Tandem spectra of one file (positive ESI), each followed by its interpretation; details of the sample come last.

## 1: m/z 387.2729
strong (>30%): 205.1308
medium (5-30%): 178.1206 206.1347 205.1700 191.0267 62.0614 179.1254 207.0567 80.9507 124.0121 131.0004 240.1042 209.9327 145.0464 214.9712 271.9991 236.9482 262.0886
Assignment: Tentative composition C20H36N4NaO2+. A better scan would help confirm this. Confidence 0.75. Retention 4.1 min.
Peak assignments: 178.1206 = C9H17NNaO+; 205.1308 = C10H18N2NaO+; 205.1700 = C13H21N2+

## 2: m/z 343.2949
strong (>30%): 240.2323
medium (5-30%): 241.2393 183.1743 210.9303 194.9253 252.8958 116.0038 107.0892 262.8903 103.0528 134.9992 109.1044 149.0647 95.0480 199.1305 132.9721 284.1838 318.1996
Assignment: The ion is C19H39N2O3+. Some main peaks are unassigned, so the spectrum may be mixed. Retention 5.5 min.

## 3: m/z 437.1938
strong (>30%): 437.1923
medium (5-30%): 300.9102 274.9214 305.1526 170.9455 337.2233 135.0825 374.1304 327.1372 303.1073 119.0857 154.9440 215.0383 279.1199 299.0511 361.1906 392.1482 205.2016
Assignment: Tentative composition C24H30NaO6+. A better scan would help confirm this. Retention 6.2 min.

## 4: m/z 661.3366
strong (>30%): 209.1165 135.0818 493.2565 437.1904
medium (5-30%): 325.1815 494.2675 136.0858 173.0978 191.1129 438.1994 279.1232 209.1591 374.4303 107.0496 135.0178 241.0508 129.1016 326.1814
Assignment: Tentative composition C39H49O9+. A better scan would help confirm this. Confidence 0.80. Retention 6.2 min.
Structure candidates for C39H48O9 [M+H]+, most likely first: CC(C)(c1ccc(OCC(O)CO)cc1)c1ccc(OCC(O)COc2ccc(C(C)(C)c3ccc(OCC(O)CO)cc3)cc2)cc1: 0.14; COC(O)COc1ccc(C(C)(C)c2ccc(OCC(O)COc3ccc(C(C)(C)c4ccc(OCC(O)OC)cc4)cc3)cc2)cc1: 0.11; other: 0.75
Peak assignments: 107.0496 = C7H7O+; 209.1165 = C12H17O3+; 241.0508 = C14H9O4+; 279.1232 = C15H19O5+; 325.1815 = C21H25O3+; 493.2565 = C30H37O6+; 494.2675 = C30H38O6+•

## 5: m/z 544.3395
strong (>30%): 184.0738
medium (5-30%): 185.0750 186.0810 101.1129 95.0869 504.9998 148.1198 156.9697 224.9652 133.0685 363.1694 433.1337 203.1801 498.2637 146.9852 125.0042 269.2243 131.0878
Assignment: C28H51NO7P+; most likely C28H50NO7P as [M+H]+. No structure assigned. Likely class: Glycerophospholipids. Confidence 0.84. Retention 6.6 min.
Peak assignments: 146.9852 = C4H4O4P+; 184.0738 = C5H15NO4P+; 203.1801 = C15H23+

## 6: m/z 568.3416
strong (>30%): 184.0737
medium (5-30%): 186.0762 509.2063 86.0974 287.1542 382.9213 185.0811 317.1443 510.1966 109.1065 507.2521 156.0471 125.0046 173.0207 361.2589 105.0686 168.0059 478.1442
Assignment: A weak lead: LPC 22:6, C30H50NO7P, [M+H]+. A better scan would help confirm this. Confidence 0.51. Retention 6.6 min.
Peak assignments: 86.0974 = C5H12N+; 168.0059 = C3H7NO5P+; 173.0207 = C3H10O6P+; 184.0737 = C5H15NO4P+; 185.0811 = C9H13O4+

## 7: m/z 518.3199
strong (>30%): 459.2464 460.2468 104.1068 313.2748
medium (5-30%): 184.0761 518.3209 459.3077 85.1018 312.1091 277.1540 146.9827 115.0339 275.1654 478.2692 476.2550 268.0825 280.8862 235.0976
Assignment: Probably LPC 16:0, C24H50NO7P, as [M+Na]+. Retention 6.8 min.

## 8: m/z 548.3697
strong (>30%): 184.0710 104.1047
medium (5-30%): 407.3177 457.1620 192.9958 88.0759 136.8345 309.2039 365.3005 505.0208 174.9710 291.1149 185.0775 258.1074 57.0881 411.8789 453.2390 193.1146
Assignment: The ion is C28H55NO7P+. Retention 7.2 min.

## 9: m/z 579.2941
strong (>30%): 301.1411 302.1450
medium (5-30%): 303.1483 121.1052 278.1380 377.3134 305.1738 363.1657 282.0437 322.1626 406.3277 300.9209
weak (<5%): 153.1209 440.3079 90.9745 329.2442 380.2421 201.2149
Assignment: Tentative composition C32H44NaO8+. A better scan would help confirm this. Confidence 0.81. Retention 7.5 min.
Peak assignments: 301.1411 = C16H22NaO4+; 329.2442 = C20H34NaO2+

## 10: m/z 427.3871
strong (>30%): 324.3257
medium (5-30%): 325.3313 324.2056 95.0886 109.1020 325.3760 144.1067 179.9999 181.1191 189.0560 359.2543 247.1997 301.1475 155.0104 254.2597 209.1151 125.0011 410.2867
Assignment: Tentative composition C25H51N2O3+. Confidence 0.65. Retention 7.5 min.
Structure candidates for C25H50N2O3 [M+H]+, most likely first: carboxymethyl-dimethyl-[3-(octadecanoylamino)propyl]azanium, CCCCCCCCCCCCCCCCCC(=O)NCCC[N+](C)(C)CC(=O)[O-]: 0.38; other: 0.62
Peak assignments: 109.1020 = C8H13+; 324.3257 = C21H42NO+

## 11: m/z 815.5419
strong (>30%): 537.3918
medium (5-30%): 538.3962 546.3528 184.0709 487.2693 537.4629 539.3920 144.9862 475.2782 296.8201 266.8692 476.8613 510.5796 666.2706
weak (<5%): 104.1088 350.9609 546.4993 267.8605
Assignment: Tentative composition C44H80O11P+. Another ion of the same compound would help confirm this. Confidence 0.50. Retention 7.5 min.
Peak assignments: 487.2693 = C21H44O10P+; 537.3918 = C28H58O7P+; 537.4629 = C30H66O5P+; 539.3920 = C31H55O7+

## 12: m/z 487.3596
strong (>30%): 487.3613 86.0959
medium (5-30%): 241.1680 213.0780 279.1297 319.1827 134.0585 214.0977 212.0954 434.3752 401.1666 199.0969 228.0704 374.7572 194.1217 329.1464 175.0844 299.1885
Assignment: Small ions: 86.0959 C5H12N+. Commonly read as 86.0959 (leucine or isoleucine immonium), though other structures fit. No formula scored well. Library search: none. Retention 8.0 min.

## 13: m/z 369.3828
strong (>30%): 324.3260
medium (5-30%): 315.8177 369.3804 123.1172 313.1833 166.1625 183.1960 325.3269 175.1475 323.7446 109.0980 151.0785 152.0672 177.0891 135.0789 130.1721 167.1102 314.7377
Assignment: C23H49N2O+; most likely C23H48N2O as [M+H]+. No structure assigned. Retention 8.5 min.

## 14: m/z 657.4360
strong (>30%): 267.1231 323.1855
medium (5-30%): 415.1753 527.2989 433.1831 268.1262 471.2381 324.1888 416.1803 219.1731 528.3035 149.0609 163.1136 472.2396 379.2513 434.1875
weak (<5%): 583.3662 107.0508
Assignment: [M+H]+ of C39H60O8; best candidate, uncertain: CC(C)(C)c1cc(CCC(=O)OCC(CO)(CO)COC(=O)CCc2cc(C(C)(C)C)c(O)c(C(C)(C)C)c2)cc(C(C)(C)C)c1O. Likely class: Benzene and substituted derivatives. Confidence 0.64. Retention 8.6 min.
Structure candidates for C39H60O8 [M+H]+, most likely first: CC(C)(C)c1cc(CCC(=O)OCC(CO)(CO)COC(=O)CCc2cc(C(C)(C)C)c(O)c(C(C)(C)C)c2)cc(C(C)(C)C)c1O: 0.64; CC(C)(C)c1cc(CCC(=O)OCC(C)(COC(=O)CCc2cc(C(C)(C)C)c(O)c(C(C)(C)C)c2)C(O)O)cc(C(C)(C)C)c1O: 0.07; other: 0.29
Peak assignments: 219.1731 = C15H23O+; 267.1231 = C14H19O5+; 323.1855 = C18H27O5+; 415.1753 = C23H27O7+; 433.1831 = C23H29O8+; 471.2381 = C27H35O7+; 527.2989 = C31H43O7+; 583.3662 = C35H51O7+ (C4H10O lost)

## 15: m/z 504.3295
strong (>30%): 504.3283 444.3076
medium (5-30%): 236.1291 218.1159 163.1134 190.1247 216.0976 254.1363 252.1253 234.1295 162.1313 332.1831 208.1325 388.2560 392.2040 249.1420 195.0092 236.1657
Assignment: The ion is C27H47NNaO6+. A better scan would help confirm this. Retention 8.9 min.

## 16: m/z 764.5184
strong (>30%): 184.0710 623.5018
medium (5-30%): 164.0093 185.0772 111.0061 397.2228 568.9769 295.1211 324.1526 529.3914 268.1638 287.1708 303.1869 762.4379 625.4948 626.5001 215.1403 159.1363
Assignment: The ion is C43H75NO8P+. A better scan would help confirm this. Retention 8.9 min.

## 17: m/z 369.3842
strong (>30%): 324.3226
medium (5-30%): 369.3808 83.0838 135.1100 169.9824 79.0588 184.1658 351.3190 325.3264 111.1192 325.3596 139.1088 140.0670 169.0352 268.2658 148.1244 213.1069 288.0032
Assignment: Tentative composition C23H49N2O+. A better scan would help confirm this. Some main peaks are unassigned, so the spectrum may be mixed. Retention 9.1 min.

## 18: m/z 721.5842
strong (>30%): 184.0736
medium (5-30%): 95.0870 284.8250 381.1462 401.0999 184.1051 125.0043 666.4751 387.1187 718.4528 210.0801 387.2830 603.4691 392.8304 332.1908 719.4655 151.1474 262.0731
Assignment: A weak lead: PC O-31:1, C39H78NO7P, [M+NH4]+. Retention 9.2 min.

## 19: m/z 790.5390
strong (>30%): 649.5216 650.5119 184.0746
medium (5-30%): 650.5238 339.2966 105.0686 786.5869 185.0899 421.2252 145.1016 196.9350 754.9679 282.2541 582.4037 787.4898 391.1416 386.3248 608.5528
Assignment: Tentative composition C45H77NO8P+. Retention 9.3 min.

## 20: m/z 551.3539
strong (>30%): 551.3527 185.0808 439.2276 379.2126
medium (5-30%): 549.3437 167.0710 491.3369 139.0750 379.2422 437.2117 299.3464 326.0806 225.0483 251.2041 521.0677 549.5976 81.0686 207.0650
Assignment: The ion is C29H52NaO8+. A better scan would help confirm this. Retention 9.6 min.

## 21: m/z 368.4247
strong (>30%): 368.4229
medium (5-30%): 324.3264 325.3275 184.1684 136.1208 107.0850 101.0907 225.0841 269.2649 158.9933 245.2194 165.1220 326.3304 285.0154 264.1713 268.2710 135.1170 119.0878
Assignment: Tentative composition C25H54N+. Retention 9.8 min.

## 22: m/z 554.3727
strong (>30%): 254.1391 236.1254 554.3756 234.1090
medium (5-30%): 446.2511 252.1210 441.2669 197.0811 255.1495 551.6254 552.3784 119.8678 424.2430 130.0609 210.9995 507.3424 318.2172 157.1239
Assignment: No formula scored well. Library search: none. Retention 9.8 min.

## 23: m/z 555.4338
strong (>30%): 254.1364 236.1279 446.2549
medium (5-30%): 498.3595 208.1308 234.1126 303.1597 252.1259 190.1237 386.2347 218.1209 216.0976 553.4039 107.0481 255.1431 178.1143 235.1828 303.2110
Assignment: No formula scored well. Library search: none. Retention 9.8 min.

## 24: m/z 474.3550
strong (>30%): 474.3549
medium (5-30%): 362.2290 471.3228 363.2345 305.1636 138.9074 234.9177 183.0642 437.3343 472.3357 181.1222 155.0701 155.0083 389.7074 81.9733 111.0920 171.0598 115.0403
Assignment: Tentative composition C29H48NO4+. A better scan would help confirm this. Retention 9.9 min.

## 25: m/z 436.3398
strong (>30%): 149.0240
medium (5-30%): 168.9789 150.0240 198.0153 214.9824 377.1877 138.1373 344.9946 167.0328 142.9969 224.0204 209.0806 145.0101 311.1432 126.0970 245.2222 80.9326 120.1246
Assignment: The ion is C26H46NO4+. A better scan would help confirm this. Some main peaks are unassigned, so the spectrum may be mixed. Retention 9.9 min.

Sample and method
Species: Mus musculus
Instrument: maXis
Health: healthy
Sex: female
Method: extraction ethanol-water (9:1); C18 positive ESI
Extract: ethanol-water (9:1)
Genotype: specific pathogen free
Study: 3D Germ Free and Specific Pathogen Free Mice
